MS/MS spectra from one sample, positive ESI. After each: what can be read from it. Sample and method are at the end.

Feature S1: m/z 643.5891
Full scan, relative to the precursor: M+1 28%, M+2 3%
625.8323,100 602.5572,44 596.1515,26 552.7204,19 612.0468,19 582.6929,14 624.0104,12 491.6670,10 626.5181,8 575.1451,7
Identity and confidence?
Reads as inorganic or metal-containing ion. RT 4852 s. Energy setting: 35.

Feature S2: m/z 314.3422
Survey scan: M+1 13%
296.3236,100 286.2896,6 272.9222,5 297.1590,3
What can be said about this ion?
Tentative composition C20H44NO+. A better scan would help confirm this. Some main peaks are unassigned, so the spectrum may be mixed. RT 4779 s. Energy setting: 35.

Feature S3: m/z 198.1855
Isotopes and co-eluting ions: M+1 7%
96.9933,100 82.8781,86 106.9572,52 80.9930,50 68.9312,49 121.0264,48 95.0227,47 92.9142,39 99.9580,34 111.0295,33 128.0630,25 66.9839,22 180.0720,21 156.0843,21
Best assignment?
Tentative composition C12H24NO+. A better scan would help confirm this. Some main peaks are unassigned, so the spectrum may be mixed. RT 4294 s. Energy setting: 35.

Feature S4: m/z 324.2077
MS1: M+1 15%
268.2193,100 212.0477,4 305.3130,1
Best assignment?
Tentative composition C20H26N3O+. A better scan would help confirm this. Some main peaks are unassigned, so the spectrum may be mixed. RT 4591 s. Energy setting: 35.

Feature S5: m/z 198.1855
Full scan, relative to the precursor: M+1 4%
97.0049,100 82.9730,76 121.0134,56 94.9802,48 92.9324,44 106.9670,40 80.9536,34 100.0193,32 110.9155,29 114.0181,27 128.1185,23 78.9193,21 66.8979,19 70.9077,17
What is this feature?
Tentative composition C12H24NO+. A better scan would help confirm this. Some main peaks are unassigned, so the spectrum may be mixed. RT 4252 s. Energy setting: 35.

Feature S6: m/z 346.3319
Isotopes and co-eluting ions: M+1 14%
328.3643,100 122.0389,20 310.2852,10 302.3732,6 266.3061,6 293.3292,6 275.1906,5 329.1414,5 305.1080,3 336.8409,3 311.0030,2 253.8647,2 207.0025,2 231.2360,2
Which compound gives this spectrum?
Tentative composition C20H44NO3+. Some main peaks are unassigned, so the spectrum may be mixed. RT 4444 s. Energy setting: 35.

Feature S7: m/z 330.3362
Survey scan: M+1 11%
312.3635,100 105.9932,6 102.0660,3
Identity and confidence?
Tentative composition C20H44NO2+. Some main peaks are unassigned, so the spectrum may be mixed. RT 4402 s. Energy setting: 35.

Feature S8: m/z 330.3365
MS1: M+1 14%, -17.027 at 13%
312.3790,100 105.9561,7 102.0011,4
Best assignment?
Tentative composition C20H44NO2+. Some main peaks are unassigned, so the spectrum may be mixed. RT 4406 s. Energy setting: 35.

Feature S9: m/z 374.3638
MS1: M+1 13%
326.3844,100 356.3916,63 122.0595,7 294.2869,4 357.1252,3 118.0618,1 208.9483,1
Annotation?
Tentative composition C22H48NO3+. A better scan would help confirm this. Some main peaks are unassigned, so the spectrum may be mixed. RT 4783 s. Energy setting: 35.

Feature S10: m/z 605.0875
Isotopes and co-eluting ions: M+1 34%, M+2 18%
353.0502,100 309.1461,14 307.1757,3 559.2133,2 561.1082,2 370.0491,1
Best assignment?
Tentative formulas, best first: C16H31O20P2+, score 0.65. If right, neutral C16H30O20P2, [M+H]+. Under C16H31O20P2+: peaks explained: 353.0502 C15H13O10+, 309.1461 C13H26O6P+. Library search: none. RT 4393 s. Energy setting: 35.

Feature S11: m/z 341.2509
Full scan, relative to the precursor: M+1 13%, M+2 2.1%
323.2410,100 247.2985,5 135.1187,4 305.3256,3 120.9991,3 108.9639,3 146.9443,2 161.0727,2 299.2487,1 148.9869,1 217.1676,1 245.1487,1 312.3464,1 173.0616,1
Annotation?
Neutral losses: H2O to 323.2410. Tentative formulas, best first: C20H37O2S+, score 0.11. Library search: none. RT 4478 s. Energy setting: 35.

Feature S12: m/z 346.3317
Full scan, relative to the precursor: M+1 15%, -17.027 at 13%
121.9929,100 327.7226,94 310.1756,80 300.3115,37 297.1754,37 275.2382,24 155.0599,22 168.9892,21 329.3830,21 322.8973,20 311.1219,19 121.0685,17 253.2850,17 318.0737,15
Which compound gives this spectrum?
Tentative composition C20H44NO3+. Some main peaks are unassigned, so the spectrum may be mixed. RT 4438 s. Energy setting: 35.

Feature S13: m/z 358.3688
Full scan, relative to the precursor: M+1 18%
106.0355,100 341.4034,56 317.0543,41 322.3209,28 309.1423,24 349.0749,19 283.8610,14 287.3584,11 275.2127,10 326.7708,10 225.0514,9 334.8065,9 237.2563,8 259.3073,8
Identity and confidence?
Tentative composition C22H48NO2+. A better scan would help confirm this. Some main peaks are unassigned, so the spectrum may be mixed. RT 4755 s. Energy setting: 35.

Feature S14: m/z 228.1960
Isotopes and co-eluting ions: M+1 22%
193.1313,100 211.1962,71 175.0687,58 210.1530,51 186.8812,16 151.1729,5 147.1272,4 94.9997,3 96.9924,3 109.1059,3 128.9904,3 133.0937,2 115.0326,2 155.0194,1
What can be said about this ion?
Tentative composition C13H26NO2+. A better scan would help confirm this. Some main peaks are unassigned, so the spectrum may be mixed. RT 4233 s. Energy setting: 35.

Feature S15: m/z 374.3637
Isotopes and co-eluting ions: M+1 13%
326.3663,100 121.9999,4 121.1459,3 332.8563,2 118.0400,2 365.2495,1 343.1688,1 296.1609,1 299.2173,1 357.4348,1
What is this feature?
Tentative composition C22H48NO3+. A better scan would help confirm this. Some main peaks are unassigned, so the spectrum may be mixed. RT 4780 s. Energy setting: 35.

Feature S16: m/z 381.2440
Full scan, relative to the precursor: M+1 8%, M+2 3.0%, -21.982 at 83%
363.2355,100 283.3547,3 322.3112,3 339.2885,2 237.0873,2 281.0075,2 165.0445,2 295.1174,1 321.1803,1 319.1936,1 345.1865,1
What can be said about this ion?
No confident formula. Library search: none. RT 4721 s. Energy setting: 35.

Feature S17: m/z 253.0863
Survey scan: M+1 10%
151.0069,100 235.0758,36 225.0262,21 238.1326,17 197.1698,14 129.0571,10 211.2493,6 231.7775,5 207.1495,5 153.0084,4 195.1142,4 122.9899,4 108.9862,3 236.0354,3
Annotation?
Neutral losses: H2O to 235.0758. No confident formula. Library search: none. RT 4767 s. Energy setting: 35.

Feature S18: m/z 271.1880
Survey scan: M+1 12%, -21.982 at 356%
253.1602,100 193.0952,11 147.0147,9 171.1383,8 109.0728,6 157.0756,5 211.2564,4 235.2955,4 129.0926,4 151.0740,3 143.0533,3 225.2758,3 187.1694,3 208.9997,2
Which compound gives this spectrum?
No confident formula. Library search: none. RT 4285 s. Energy setting: 35.

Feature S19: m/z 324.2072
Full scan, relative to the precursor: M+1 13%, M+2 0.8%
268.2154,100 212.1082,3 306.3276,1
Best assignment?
Tentative composition C20H26N3O+. A better scan would help confirm this. Some main peaks are unassigned, so the spectrum may be mixed. RT 4424 s. Energy setting: 35.

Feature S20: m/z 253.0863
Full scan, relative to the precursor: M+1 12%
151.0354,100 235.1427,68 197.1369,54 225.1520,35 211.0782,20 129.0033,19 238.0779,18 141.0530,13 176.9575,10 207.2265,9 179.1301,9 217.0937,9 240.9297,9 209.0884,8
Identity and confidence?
Tentative composition C16H13O3+. A better scan would help confirm this. Some main peaks are unassigned, so the spectrum may be mixed. RT 4791 s. Energy setting: 35.

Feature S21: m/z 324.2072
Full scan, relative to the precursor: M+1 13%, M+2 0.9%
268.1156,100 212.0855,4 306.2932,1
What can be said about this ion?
Tentative composition C20H26N3O+. A better scan would help confirm this. Some main peaks are unassigned, so the spectrum may be mixed. RT 4421 s. Energy setting: 35.

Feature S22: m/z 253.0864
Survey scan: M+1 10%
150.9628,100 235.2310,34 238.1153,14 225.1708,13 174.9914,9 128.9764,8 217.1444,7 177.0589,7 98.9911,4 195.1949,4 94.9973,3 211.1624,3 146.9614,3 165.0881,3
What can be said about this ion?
Tentative composition C16H13O3+. A better scan would help confirm this. Some main peaks are unassigned, so the spectrum may be mixed. RT 4624 s. Energy setting: 35.

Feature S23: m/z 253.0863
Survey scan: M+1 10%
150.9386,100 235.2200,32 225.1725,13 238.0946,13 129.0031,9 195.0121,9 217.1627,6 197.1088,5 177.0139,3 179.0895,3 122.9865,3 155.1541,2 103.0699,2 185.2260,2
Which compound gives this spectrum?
Tentative composition C16H13O3+. A better scan would help confirm this. Some main peaks are unassigned, so the spectrum may be mixed. RT 4652 s. Energy setting: 35.

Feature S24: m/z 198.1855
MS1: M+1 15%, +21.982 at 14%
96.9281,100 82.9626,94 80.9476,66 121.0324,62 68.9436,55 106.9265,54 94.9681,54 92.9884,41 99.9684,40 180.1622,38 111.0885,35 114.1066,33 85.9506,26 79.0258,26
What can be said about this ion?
Tentative composition C12H24NO+. A better scan would help confirm this. Some main peaks are unassigned, so the spectrum may be mixed. RT 4288 s. Energy setting: 35.

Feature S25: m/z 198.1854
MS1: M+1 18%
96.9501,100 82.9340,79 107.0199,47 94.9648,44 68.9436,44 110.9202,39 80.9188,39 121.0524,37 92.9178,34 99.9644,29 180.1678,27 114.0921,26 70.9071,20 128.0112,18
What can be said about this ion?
Tentative composition C12H24NO+. A better scan would help confirm this. Some main peaks are unassigned, so the spectrum may be mixed. RT 4256 s. Energy setting: 35.

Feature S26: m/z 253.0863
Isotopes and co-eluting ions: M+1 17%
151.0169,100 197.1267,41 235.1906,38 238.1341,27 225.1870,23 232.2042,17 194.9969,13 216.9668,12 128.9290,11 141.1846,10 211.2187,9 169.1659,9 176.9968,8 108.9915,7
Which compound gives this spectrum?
Tentative composition C16H13O3+. A better scan would help confirm this. Some main peaks are unassigned, so the spectrum may be mixed. RT 4794 s. Energy setting: 35.

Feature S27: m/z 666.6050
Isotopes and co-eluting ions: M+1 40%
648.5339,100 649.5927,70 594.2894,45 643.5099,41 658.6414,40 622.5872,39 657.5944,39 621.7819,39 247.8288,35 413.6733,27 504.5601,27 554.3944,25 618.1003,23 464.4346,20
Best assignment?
Reads as inorganic or metal-containing ion. RT 4795 s. Energy setting: 35.

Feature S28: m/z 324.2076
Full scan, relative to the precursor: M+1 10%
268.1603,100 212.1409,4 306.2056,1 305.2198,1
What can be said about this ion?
Tentative composition C20H26N3O+. A better scan would help confirm this. Some main peaks are unassigned, so the spectrum may be mixed. RT 4587 s. Energy setting: 35.

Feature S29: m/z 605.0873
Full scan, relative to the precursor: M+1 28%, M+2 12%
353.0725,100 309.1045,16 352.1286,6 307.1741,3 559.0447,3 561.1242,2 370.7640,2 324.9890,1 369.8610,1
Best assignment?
Tentative formulas, best first: C21H27NaO17P+, score 0.46. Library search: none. RT 4368 s. Energy setting: 35.

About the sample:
Mass spectrometer: LTQ-FT (Thermo Fisher Scientific)
Sample: blank or medium control
Project: LC-MS analysis of parsley
